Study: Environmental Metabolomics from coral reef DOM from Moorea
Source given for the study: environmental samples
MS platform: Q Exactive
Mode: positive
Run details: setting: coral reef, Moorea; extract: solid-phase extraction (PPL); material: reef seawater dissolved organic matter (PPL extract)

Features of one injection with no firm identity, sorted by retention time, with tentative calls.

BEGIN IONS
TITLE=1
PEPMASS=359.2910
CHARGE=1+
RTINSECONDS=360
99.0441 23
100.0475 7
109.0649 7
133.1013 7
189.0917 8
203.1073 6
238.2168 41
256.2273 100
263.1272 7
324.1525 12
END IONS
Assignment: Small ions: 133.1013 C10H13+, 109.0649 C7H9O+, 99.0441 C5H7O2+.

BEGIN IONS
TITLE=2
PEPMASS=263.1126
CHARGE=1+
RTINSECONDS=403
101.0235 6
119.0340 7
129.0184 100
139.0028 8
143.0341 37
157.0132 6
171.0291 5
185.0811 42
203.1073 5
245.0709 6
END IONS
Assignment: Small ions: 143.0341 C6H7O4+, 129.0184 C5H5O4+, 119.0340 C4H7O4+, 101.0235 C4H5O3+.

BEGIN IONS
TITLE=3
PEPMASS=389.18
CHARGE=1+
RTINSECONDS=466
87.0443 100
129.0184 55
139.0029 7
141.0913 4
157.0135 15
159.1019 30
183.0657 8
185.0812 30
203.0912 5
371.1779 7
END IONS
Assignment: Small ions: 159.1019 C8H15O3+, 157.0135 C6H5O5+, 129.0184 C5H5O4+, 87.0443 C4H7O2+.

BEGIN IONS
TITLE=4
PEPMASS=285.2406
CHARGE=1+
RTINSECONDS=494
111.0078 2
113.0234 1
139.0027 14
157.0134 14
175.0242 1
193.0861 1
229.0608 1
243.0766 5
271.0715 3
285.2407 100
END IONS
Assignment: Not annotated.

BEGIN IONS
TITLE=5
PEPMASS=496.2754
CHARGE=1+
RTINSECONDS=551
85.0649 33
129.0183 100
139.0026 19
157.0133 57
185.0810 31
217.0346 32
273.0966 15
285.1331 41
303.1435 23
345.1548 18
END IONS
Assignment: Small ions: 157.0133 C6H5O5+, 129.0183 C5H5O4+, 85.0649 C5H9O+.

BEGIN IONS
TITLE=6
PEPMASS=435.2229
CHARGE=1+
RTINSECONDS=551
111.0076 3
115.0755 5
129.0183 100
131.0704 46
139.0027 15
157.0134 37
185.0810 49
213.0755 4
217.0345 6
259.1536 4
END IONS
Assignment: Small ions: 157.0134 C6H5O5+, 131.0704 C6H11O3+, 129.0183 C5H5O4+.

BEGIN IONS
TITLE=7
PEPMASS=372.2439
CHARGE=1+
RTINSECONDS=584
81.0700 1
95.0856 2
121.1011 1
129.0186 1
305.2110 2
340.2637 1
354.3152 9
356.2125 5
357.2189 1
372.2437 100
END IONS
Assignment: Small ions: 129.0186 C5H5O4+, 121.1011 C9H13+, 95.0856 C7H11+, 81.0700 C6H9+.

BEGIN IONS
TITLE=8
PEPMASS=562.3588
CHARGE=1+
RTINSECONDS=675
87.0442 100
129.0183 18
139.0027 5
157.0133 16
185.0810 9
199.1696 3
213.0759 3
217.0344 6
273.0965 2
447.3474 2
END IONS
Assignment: Small ions: 157.0133 C6H5O5+, 129.0183 C5H5O4+, 87.0442 C4H7O2+.

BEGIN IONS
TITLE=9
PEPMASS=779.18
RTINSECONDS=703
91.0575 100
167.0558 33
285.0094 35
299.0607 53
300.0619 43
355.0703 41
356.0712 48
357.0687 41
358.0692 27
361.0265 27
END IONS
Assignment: Unassigned.

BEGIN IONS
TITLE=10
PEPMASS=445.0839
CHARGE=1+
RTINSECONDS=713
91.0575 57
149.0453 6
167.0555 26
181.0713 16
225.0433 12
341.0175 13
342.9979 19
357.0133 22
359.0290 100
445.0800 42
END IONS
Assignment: Reads as siloxane background ion.
